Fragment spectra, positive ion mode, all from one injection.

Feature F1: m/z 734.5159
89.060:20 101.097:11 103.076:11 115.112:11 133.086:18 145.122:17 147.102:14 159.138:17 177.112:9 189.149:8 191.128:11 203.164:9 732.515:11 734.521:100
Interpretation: Small ions: 89.060 C4H9O2+. Possible markers: 89.060 (polyethylene glycol unit). Formula candidates: C42H72NO9+ (95% of fragment height); C40H73NNaO9+ (95% of fragment height). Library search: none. The spectrum may be mixed. RT 2.0 min. Energy setting: 20.

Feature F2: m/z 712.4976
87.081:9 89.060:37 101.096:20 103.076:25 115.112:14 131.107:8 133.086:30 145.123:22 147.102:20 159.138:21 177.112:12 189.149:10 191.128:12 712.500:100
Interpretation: Likely multiply charged ion. This ion alone may not settle the call. Estimated probability 0.90. The spectrum may be mixed. RT 2.0 min. Energy setting: 20.

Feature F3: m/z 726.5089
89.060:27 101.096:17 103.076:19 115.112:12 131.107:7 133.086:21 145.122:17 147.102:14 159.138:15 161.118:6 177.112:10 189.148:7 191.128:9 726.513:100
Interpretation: Likely multiply charged ion. This ion alone may not settle the call. Estimated probability 0.90. RT 2.0 min. Energy setting: 20.

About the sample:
Organism: Homo sapiens
Instrument: Bruker Impact II QqTOF
Study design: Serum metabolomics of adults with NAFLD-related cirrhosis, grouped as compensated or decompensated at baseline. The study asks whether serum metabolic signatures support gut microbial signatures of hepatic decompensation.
Sample metadata: clinical group: compensated NAFLD-related cirrhosis; method: HILIC; SeQuant ZIC-pHILIC Column; Bruker Impact II QqTOF; material: serum; chromatography: HILIC; SeQuant ZIC-pHILIC Column
Project: Cirrhosis-related metabolomics study
